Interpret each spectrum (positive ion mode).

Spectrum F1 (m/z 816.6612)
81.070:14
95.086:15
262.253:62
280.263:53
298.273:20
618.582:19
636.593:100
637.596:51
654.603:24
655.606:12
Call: Ion C46H90NO10+, likely [M+H]+ of C46H89NO10; structure open. RT = 6.1 min.
Fragment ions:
- 81.070 = C6H9+
- 95.086 = C7H11+
- 262.253 = C18H32N+
- 280.263 = C18H34NO+
- 298.273 = C18H36NO2+
- 618.582 = C40H76NO3+
- 636.593 = C40H78NO4+
- 654.603 = C40H80NO5+
- 655.606 = C44H79O3+

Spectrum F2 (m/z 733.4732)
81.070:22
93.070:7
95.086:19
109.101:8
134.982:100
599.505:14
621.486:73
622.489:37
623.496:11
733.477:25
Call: Low-mass fragments fit 109.101 C8H13+, 95.086 C7H11+, 93.070 C7H9+, 81.070 C6H9+. RT = 6.6 min

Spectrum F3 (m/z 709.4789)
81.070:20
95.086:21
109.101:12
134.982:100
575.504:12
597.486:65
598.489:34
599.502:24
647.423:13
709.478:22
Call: Tentatively CCCCCC=CCC=CCCCCCCCCCC(=O)OC(COC(=O)CCCCCCCCCCCCC)COP(=O)(O)OC or a related isomer (C38H71O8P, [M+Na]+). Class: Glycerophospholipids. RT = 6.5 min.
Chance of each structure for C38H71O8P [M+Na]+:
- CCCCCC=CCC=CCCCCCCCC(=O)OC(COC(=O)CCCCCCCCCCCCCCC)COP(=O)(O)OC: 0.21
- CCCC=CCC=CCCCCCCCC(=O)OC(COC(=O)CCCCCCCCCCCCCCCCC)COP(=O)(O)OC: 0.04
- CCCCCC=CCC=CCCCCCCCCCC(=O)OC(COC(=O)CCCCCCCCCCCCC)COP(=O)(O)OC: 0.03
- CCCCCCC=CCC=CCCCCCCCC(=O)OC(COC(=O)CCCCCCCCCCCCCC)COP(=O)(O)OC: 0.03
- other: 0.69
Fragment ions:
- 81.070 = C6H9+
- 95.086 = C7H11+
- 109.101 = C8H13+
- 134.982 = CH5NaO4P+
- 599.502 = C37H68NaO4+
- 709.478 = precursor

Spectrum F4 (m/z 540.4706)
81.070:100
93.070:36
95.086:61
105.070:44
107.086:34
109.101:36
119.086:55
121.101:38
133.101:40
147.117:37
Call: Low-mass fragments fit 147.117 C11H15+, 133.101 C10H13+, 121.101 C9H13+, 119.086 C9H11+, 109.101 C8H13+, 107.086 C8H11+, 105.070 C8H9+, 95.086 C7H11+, 93.070 C7H9+, 81.070 C6H9+. RT = 6.5 min

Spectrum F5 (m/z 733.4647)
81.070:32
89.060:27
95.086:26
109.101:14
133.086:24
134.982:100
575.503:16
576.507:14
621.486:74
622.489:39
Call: Low-mass fragments fit 133.086 C6H13O3+, 109.101 C8H13+, 95.086 C7H11+, 89.060 C4H9O2+, 81.070 C6H9+. RT = 6.1 min

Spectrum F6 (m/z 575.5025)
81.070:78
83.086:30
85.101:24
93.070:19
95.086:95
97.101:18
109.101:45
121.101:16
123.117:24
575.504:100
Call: Best ion formula, uncertain: C37H67O4+. This spectrum alone may not be enough to confirm it. RT = 6.2 min.
Fragment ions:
- 81.070 = C6H9+
- 83.086 = C6H11+
- 85.101 = C6H13+
- 93.070 = C7H9+
- 95.086 = C7H11+
- 97.101 = C7H13+
- 109.101 = C8H13+
- 121.101 = C9H13+
- 123.117 = C9H15+
- 575.504 = precursor

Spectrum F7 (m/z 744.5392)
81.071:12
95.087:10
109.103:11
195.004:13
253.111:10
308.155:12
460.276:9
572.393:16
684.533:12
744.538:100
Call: Unknown. RT = 6.6 min

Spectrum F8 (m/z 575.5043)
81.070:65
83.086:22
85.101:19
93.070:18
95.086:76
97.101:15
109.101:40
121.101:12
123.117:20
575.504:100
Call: Best ion formula, uncertain: C37H67O4+. This spectrum alone may not be enough to confirm it. RT = 6.0 min.
Fragment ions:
- 81.070 = C6H9+
- 83.086 = C6H11+
- 85.101 = C6H13+
- 93.070 = C7H9+
- 95.086 = C7H11+
- 97.101 = C7H13+
- 109.101 = C8H13+
- 121.101 = C9H13+
- 123.117 = C9H15+
- 575.504 = precursor

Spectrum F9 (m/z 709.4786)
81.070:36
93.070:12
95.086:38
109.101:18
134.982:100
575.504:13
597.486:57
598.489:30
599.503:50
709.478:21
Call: Ion C38H71NaO8P+, likely [M+Na]+ of C38H71O8P; structure open. Class: Glycerophospholipids. RT = 6.2 min.
Chance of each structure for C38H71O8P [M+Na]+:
- CCCCCC=CCC=CCCCCCCCC(=O)OC(COC(=O)CCCCCCCCCCCCCCC)COP(=O)(O)OC: 0.30
- CCCC=CCC=CCCCCCCCC(=O)OC(COC(=O)CCCCCCCCCCCCCCCCC)COP(=O)(O)OC: 0.07
- other: 0.63
Fragment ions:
- 81.070 = C6H9+
- 93.070 = C7H9+
- 95.086 = C7H11+
- 109.101 = C8H13+
- 134.982 = CH5NaO4P+
- 575.504 = C37H67O4+
- 599.503 = C37H68NaO4+
- 709.478 = precursor

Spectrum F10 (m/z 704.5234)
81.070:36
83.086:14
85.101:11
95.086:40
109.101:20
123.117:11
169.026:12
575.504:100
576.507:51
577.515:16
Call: Tentatively CCCCC=CCC=CCCCCCCCC(=O)OC(COC(=O)CCCCCCCCCCCCCCCC)COP(=O)(O)OC or a related isomer (C38H71O8P, [M+NH4]+). Class: Glycerophospholipids. RT = 6.3 min.
Chance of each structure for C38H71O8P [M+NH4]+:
- CCCCCC=CCC=CCCCCCCCC(=O)OC(COC(=O)CCCCCCCCCCCCCCC)COP(=O)(O)OC: 0.30
- CCCCC=CCC=CCCCCCCCC(=O)OC(COC(=O)CCCCCCCCCCCCCCCC)COP(=O)(O)OC: 0.04
- other: 0.66
Fragment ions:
- 81.070 = C6H9+
- 83.086 = C6H11+
- 85.101 = C6H13+
- 95.086 = C7H11+
- 109.101 = C8H13+
- 123.117 = C9H15+
- 169.026 = C4H10O5P+
- 575.504 = C37H67O4+

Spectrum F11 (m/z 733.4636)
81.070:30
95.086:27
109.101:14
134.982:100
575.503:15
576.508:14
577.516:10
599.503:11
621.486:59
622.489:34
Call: Low-mass fragments fit 109.101 C8H13+, 95.086 C7H11+, 81.070 C6H9+. RT = 6.2 min

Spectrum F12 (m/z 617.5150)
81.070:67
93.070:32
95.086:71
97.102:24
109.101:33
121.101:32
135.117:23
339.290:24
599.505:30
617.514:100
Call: Best ion formula, uncertain: C39H69O5+. RT = 6.4 min.
Fragment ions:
- 81.070 = C6H9+
- 93.070 = C7H9+
- 95.086 = C7H11+
- 97.102 = C7H13+
- 109.101 = C8H13+
- 121.101 = C9H13+
- 135.117 = C10H15+
- 339.290 = C21H39O3+
- 599.505 = C39H67O4+ loss of H2O
- 617.514 = precursor

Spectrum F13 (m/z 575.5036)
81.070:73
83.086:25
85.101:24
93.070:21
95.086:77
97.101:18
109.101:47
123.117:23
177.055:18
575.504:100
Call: Best ion formula, uncertain: C37H67O4+. This spectrum alone may not be enough to confirm it. RT = 6.5 min.
Fragment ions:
- 81.070 = C6H9+
- 83.086 = C6H11+
- 85.101 = C6H13+
- 93.070 = C7H9+
- 95.086 = C7H11+
- 97.101 = C7H13+
- 109.101 = C8H13+
- 123.117 = C9H15+
- 177.055 = C10H9O3+
- 575.504 = precursor

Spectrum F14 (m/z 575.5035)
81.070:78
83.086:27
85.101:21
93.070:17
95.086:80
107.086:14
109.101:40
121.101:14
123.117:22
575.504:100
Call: Formula candidates: C37H67O4+, score 0.83. The first would be C37H66O4 as [M+H]+. If C37H67O4+: main product ions: 123.117 C9H15+, 121.101 C9H13+, 109.101 C8H13+, 107.086 C8H11+, 95.086 C7H11+, 93.070 C7H9+, 85.101 C6H13+, 83.086 C6H11+, 81.070 C6H9+. RT = 6.3 min

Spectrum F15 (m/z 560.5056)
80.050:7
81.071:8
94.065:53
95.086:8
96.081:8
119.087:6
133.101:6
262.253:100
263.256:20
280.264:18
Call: Ion C36H66NO3+, likely [M+H]+ of C36H65NO3; structure open. This scan alone may not settle the call. RT = 6.6 min.
Fragment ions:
- 80.050 = C5H6N+
- 81.071 = C6H9+
- 94.065 = C6H8N+
- 95.086 = C7H11+
- 96.081 = C6H10N+
- 133.101 = C10H13+
- 262.253 = C18H32N+
- 280.264 = C18H34NO+

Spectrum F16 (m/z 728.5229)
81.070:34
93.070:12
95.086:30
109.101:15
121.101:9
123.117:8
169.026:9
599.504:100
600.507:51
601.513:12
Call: Best ion formula, uncertain: C40H75NO8P+. RT = 6.5 min.
Fragment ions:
- 81.070 = C6H9+
- 93.070 = C7H9+
- 95.086 = C7H11+
- 109.101 = C8H13+
- 121.101 = C9H13+
- 123.117 = C9H15+
- 169.026 = C4H10O5P+
- 599.504 = C39H67O4+

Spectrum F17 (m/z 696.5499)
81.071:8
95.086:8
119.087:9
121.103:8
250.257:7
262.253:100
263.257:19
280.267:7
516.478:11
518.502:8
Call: No annotation. RT = 6.4 min

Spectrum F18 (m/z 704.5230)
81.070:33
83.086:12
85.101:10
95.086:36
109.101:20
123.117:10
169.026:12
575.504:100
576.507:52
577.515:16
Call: Ion C38H75NO8P+, likely [M+NH4]+ of C38H71O8P; structure open. Class: Glycerophospholipids. RT = 6.1 min.
Chance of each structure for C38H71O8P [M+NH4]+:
- CCCCCC=CCC=CCCCCCCCC(=O)OC(COC(=O)CCCCCCCCCCCCCCC)COP(=O)(O)OC: 0.30
- CCCCCC=CCC=CCCCCCCCC(=O)OCC(COP(=O)(O)OC)OC(=O)CCCCCCCCCCCCCCC (in silico): 0.04
- other: 0.66
Fragment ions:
- 81.070 = C6H9+
- 83.086 = C6H11+
- 85.101 = C6H13+
- 95.086 = C7H11+
- 109.101 = C8H13+
- 123.117 = C9H15+
- 169.026 = C4H10O5P+
- 575.504 = C37H67O4+

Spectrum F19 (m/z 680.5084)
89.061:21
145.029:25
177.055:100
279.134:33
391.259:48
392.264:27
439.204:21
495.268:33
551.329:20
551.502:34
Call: Best ion formula, uncertain: C39H70NO8+. This scan alone may not settle the call. RT = 6.3 min.
Fragment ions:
- 145.029 = C9H5O2+
- 177.055 = C10H9O3+
- 392.264 = C19H38NO7+
- 551.502 = C35H67O4+

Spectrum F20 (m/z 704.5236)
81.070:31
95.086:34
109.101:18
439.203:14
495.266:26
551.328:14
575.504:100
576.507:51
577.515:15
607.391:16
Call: Tentatively CCCCC=CCC=CCCCCCCCC(=O)OC(COC(=O)CCCCCCCCCCCCCCCC)COP(=O)(O)OC or a related isomer (C38H71O8P, [M+NH4]+). RT = 6.0 min.
Chance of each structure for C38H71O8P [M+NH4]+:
- CCCCCC=CCC=CCCCCCCCC(=O)OC(COC(=O)CCCCCCCCCCCCCCC)COP(=O)(O)OC: 0.30
- CCCCC=CCC=CCCCCCCCC(=O)OC(COC(=O)CCCCCCCCCCCCCCCC)COP(=O)(O)OC: 0.04
- other: 0.66
Fragment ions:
- 81.070 = C6H9+
- 95.086 = C7H11+
- 109.101 = C8H13+
- 575.504 = C37H67O4+

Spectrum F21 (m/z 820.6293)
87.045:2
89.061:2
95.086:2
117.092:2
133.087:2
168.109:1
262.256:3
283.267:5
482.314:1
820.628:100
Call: Best ion formula, uncertain: C46H87NNaO9+. RT = 6.5 min

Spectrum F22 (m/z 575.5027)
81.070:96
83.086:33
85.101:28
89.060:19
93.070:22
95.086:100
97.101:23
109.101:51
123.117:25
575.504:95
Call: Best ion formula, uncertain: C37H67O4+. This spectrum alone may not be enough to confirm it. RT = 6.1 min.
Fragment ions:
- 81.070 = C6H9+
- 83.086 = C6H11+
- 85.101 = C6H13+
- 93.070 = C7H9+
- 95.086 = C7H11+
- 97.101 = C7H13+
- 109.101 = C8H13+
- 123.117 = C9H15+
- 575.504 = precursor

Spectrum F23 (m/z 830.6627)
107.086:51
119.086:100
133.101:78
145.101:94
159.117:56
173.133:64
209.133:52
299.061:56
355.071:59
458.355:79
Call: Low-mass fragments fit 173.133 C13H17+, 159.117 C12H15+, 145.101 C11H13+, 133.101 C10H13+, 119.086 C9H11+, 107.086 C8H11+. RT = 6.3 min

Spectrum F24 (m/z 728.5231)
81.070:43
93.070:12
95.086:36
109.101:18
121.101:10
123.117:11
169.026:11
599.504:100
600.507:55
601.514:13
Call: Likely CCCCCC=CCC=CCCCCCCCC(=O)OCC(COP(=O)(O)OC)OC(=O)CCCCCCCC=CCC=CCCCCC or a close isomer (C40H71O8P, [M+NH4]+). RT = 6.3 min.
Chance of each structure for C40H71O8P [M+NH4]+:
- CCCCCC=CCC=CCCCCCCCC(=O)OCC(COP(=O)(O)OC)OC(=O)CCCCCCCC=CCC=CCCCCC: 0.72
- CCC=CCC=CCC=CCCCCCCCCCC(=O)OC(COC(=O)CCCCCCCC=CCCCCCC)COP(=O)(O)OC: 0.03
- other: 0.25
Fragment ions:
- 81.070 = C6H9+
- 93.070 = C7H9+
- 95.086 = C7H11+
- 109.101 = C8H13+
- 121.101 = C9H13+
- 123.117 = C9H15+
- 169.026 = C4H10O5P+
- 599.504 = C39H67O4+

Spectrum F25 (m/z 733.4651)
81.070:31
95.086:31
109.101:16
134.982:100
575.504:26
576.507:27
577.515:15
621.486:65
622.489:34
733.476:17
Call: Low-mass fragments fit 109.101 C8H13+, 95.086 C7H11+, 81.070 C6H9+. RT = 6.0 min

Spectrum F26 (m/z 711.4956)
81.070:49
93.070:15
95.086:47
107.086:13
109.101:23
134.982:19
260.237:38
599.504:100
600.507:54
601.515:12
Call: Likely CCCCCC=CCC=CCCCCCCCC(=O)OCC(COP(=O)(O)OC)OC(=O)CCCCCCCC=CCC=CCCCCC or a close isomer (C40H71O8P, [M+H]+). RT = 6.1 min.
Chance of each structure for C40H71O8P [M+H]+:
- CCCCCC=CCC=CCCCCCCCC(=O)OCC(COP(=O)(O)OC)OC(=O)CCCCCCCC=CCC=CCCCCC: 0.22
- other: 0.78
Fragment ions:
- 81.070 = C6H9+
- 93.070 = C7H9+
- 95.086 = C7H11+
- 107.086 = C8H11+
- 109.101 = C8H13+
- 599.504 = C39H67O4+

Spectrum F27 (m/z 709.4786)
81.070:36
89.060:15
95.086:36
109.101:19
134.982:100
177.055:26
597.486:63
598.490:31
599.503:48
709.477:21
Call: Tentatively CCCCCC=CCC=CCCCCCCCCCC(=O)OC(COC(=O)CCCCCCCCCCCCC)COP(=O)(O)OC or a related isomer (C38H71O8P, [M+Na]+). Class: Glycerophospholipids. RT = 6.3 min.
Chance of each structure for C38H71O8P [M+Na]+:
- CCCCCC=CCC=CCCCCCCCC(=O)OC(COC(=O)CCCCCCCCCCCCCCC)COP(=O)(O)OC: 0.21
- CCCC=CCC=CCCCCCCCC(=O)OC(COC(=O)CCCCCCCCCCCCCCCCC)COP(=O)(O)OC: 0.04
- CCCCCC=CCC=CCCCCCCCCCC(=O)OC(COC(=O)CCCCCCCCCCCCC)COP(=O)(O)OC: 0.03
- CCCCCCC=CCC=CCCCCCCCC(=O)OC(COC(=O)CCCCCCCCCCCCCC)COP(=O)(O)OC: 0.03
- other: 0.69
Fragment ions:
- 81.070 = C6H9+
- 95.086 = C7H11+
- 109.101 = C8H13+
- 134.982 = CH5NaO4P+
- 177.055 = C10H9O3+
- 599.503 = C37H68NaO4+
- 709.477 = precursor

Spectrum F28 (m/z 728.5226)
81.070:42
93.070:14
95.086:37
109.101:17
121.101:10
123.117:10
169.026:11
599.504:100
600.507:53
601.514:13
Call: Likely CCCCCC=CCC=CCCCCCCCC(=O)OCC(COP(=O)(O)OC)OC(=O)CCCCCCCC=CCC=CCCCCC or a close isomer (C40H71O8P, [M+NH4]+). RT = 6.1 min.
Chance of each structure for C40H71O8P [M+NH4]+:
- CCCCCC=CCC=CCCCCCCCC(=O)OCC(COP(=O)(O)OC)OC(=O)CCCCCCCC=CCC=CCCCCC: 0.72
- CCC=CCC=CCC=CCCCCCCCCCC(=O)OC(COC(=O)CCCCCCCC=CCCCCCC)COP(=O)(O)OC: 0.03
- other: 0.25
Fragment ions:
- 81.070 = C6H9+
- 93.070 = C7H9+
- 95.086 = C7H11+
- 109.101 = C8H13+
- 121.101 = C9H13+
- 123.117 = C9H15+
- 169.026 = C4H10O5P+
- 599.504 = C39H67O4+

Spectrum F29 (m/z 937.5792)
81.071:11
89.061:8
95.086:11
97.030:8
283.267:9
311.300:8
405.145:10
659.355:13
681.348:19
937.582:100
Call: Best ion formula, uncertain: C49H87NaO13P+. This scan alone may not settle the call. RT = 6.6 min.
Fragment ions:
- 81.071 = C6H9+
- 95.086 = C7H11+
- 937.582 = precursor

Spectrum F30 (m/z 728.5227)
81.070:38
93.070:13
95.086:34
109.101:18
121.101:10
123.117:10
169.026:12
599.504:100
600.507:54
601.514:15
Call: Likely CCCCCC=CCC=CCCCCCCCC(=O)OCC(COP(=O)(O)OC)OC(=O)CCCCCCCC=CCC=CCCCCC or a close isomer (C40H71O8P, [M+NH4]+). RT = 6.0 min.
Chance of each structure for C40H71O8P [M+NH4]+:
- CCCCCC=CCC=CCCCCCCCC(=O)OCC(COP(=O)(O)OC)OC(=O)CCCCCCCC=CCC=CCCCCC: 0.72
- CCC=CCC=CCC=CCCCCCCCCCC(=O)OC(COC(=O)CCCCCCCC=CCCCCCC)COP(=O)(O)OC: 0.03
- other: 0.25
Fragment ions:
- 81.070 = C6H9+
- 93.070 = C7H9+
- 95.086 = C7H11+
- 109.101 = C8H13+
- 121.101 = C9H13+
- 123.117 = C9H15+
- 169.026 = C4H10O5P+
- 599.504 = C39H67O4+

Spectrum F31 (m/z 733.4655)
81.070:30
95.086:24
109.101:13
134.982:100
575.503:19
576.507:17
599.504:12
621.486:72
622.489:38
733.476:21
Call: Low-mass fragments fit 109.101 C8H13+, 95.086 C7H11+, 81.070 C6H9+. RT = 6.3 min

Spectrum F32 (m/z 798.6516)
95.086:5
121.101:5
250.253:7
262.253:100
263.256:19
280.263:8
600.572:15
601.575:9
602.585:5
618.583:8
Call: A weak lead: HexCer 40:2;O3, C46H87NO9, [M+H]+. RT = 6.6 min.
Fragment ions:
- 95.086 = C7H11+
- 121.101 = C9H13+
- 250.253 = C17H32N+
- 262.253 = C18H32N+
- 280.263 = C18H34NO+
- 600.572 = C40H74NO2+
- 601.575 = C37H77O5+
- 602.585 = C40H76NO2+
- 618.583 = C40H76NO3+

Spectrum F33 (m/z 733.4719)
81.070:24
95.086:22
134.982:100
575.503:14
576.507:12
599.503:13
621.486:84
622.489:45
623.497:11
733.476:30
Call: Low-mass fragments fit 95.086 C7H11+, 81.070 C6H9+. RT = 6.5 min

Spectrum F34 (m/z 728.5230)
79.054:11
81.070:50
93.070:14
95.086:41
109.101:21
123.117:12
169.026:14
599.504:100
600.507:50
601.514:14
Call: Likely CCCCCC=CCC=CCCCCCCCC(=O)OCC(COP(=O)(O)OC)OC(=O)CCCCCCCC=CCC=CCCCCC or a close isomer (C40H71O8P, [M+NH4]+). RT = 6.4 min.
Chance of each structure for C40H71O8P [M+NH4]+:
- CCCCCC=CCC=CCCCCCCCC(=O)OCC(COP(=O)(O)OC)OC(=O)CCCCCCCC=CCC=CCCCCC: 0.72
- CCC=CCC=CCC=CCCCCCCCCCC(=O)OC(COC(=O)CCCCCCCC=CCCCCCC)COP(=O)(O)OC: 0.03
- other: 0.25
Fragment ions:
- 79.054 = C6H7+
- 81.070 = C6H9+
- 93.070 = C7H9+
- 95.086 = C7H11+
- 109.101 = C8H13+
- 123.117 = C9H15+
- 169.026 = C4H10O5P+
- 599.504 = C39H67O4+

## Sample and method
Species: Zea mays
Acquired on: Q-Exactive
Preparation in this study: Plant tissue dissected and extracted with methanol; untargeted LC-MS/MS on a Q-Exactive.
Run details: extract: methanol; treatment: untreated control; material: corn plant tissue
Data set: Corn-Bacillus Interaction V
Repository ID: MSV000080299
